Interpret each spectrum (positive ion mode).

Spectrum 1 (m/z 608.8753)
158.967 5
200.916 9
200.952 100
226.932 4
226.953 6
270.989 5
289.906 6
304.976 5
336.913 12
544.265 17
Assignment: Likely inorganic or metal-containing ion. Confidence 0.80. tR 729 s.

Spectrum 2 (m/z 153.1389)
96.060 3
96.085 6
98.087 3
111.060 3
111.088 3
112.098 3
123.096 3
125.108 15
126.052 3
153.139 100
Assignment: The ion is C9H17N2+. A better scan would help confirm this. tR 708 s.

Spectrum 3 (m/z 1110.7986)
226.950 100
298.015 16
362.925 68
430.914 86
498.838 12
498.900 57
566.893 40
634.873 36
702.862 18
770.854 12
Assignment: Likely salt cluster ion: C16H12O28F6Na15+. Confidence 0.90. tR 687 s.

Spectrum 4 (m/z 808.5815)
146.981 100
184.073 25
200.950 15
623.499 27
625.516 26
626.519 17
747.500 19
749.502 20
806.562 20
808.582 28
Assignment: Ion C44H84NNaO8P+, likely [M+Na]+ of C44H84NO8P; structure open. Class: Glycerophospholipids. A better scan would help confirm this. Confidence 0.71. tR 731 s.
Fragment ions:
  808.582 = C44H84NNaO8P+ precursor
  749.502 = C41H75NaO8P+ loss of C3H9N
  146.981 = C2H5NaO4P+

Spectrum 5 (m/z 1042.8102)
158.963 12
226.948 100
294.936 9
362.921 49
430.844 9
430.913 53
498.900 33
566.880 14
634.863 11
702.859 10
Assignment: Likely salt cluster ion: C15H13O28F3Na15+. Confidence 0.95. tR 683 s.

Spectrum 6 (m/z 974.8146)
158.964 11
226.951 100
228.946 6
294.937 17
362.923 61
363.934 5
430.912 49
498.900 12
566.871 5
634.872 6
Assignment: Likely salt cluster ion: C14H14O28Na15+. Confidence 0.65. tR 683 s.

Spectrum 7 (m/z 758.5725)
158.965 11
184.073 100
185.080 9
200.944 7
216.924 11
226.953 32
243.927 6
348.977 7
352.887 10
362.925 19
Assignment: A weak lead: PC 34:2, C42H80NO8P, [M+H]+. A better scan would help confirm this. Confidence 0.50. tR 712 s.
Fragment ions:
  185.080 = C9H13O4+
  184.073 = C5H15NO4P+

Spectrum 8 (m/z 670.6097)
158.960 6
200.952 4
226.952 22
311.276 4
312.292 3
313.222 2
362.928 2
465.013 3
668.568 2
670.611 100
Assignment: Best ion formula, uncertain: C42H81NNaO3+. This ion alone may not settle the call. tR 692 s.

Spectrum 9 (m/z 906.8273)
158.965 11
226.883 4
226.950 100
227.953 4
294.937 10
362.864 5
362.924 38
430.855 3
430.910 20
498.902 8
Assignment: Likely salt cluster ion: C13H13O26Na14+. Confidence 0.90. tR 677 s.

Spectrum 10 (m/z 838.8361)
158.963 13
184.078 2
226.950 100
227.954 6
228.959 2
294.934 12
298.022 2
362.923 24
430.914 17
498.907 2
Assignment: Likely salt cluster ion: C12H8O20F6Na11+. Confidence 0.89. tR 712 s.

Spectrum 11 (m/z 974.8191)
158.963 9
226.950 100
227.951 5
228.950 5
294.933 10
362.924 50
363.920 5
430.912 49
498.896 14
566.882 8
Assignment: Best ion formula, uncertain: C63H108NO6+. A better scan would help confirm this. Some main peaks are unassigned, so the spectrum may be mixed. tR 713 s.

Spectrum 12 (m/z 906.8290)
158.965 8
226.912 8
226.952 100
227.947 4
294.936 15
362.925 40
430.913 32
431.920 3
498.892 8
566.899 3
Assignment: Likely salt cluster ion: C13H13O26Na14+. Confidence 0.90. tR 710 s.

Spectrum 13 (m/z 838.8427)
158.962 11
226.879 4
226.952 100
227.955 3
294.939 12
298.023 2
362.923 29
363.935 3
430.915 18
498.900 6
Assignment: Likely salt cluster ion: C12H8O20F6Na11+. Confidence 0.89. tR 680 s.

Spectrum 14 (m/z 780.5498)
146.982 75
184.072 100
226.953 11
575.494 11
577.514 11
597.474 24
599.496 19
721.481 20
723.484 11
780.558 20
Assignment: Best ion formula, uncertain: C42H80NNaO8P+. Confidence 0.62. tR 731 s.
Fragment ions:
  780.558 = C42H80NNaO8P+ precursor
  721.481 = C39H71NaO8P+ loss of C3H9N
  146.982 = C2H5NaO4P+

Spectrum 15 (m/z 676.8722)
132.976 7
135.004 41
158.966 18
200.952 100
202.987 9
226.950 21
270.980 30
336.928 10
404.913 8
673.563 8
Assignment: Likely inorganic or metal-containing ion. Confidence 0.80. tR 679 s.

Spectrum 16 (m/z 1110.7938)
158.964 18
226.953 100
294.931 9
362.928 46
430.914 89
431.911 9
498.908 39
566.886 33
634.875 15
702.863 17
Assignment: Likely salt cluster ion: C16H12O28F6Na15+. Confidence 0.90. tR 720 s.

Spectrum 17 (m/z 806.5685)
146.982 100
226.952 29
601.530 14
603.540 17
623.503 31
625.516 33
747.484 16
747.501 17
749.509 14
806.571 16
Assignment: Best ion formula, uncertain: C46H81NO8P+. tR 729 s.

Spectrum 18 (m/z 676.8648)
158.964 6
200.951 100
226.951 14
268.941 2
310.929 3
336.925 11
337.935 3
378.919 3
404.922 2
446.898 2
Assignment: Likely inorganic or metal-containing ion. Confidence 0.80. tR 738 s.

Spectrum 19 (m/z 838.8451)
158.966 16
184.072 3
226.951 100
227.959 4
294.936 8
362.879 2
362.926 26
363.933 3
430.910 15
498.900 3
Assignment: Likely salt cluster ion: C12H8O20F6Na11+. Confidence 0.89. tR 714 s.

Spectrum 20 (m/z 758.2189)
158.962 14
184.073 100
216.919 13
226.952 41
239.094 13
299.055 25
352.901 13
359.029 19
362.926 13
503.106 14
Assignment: Likely siloxane background ion. A better scan would help confirm this. Confidence 0.93. tR 670 s.

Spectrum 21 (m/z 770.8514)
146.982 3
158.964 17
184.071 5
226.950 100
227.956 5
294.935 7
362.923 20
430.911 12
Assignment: Likely salt cluster ion: C11H7O18F6Na10+. A better scan would help confirm this. Confidence 0.88. tR 735 s.

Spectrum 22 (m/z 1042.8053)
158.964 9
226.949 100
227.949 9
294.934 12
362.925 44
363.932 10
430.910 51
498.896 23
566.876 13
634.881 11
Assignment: Likely salt cluster ion: C15H13O28F3Na15+. Confidence 0.95. tR 713 s.

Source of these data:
Source given for the study: animalia
Mass spectrometer: maXis
Preparation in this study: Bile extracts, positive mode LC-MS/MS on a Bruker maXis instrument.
Method: positive mode LC-MS/MS, maXis
Material: bile
Dataset: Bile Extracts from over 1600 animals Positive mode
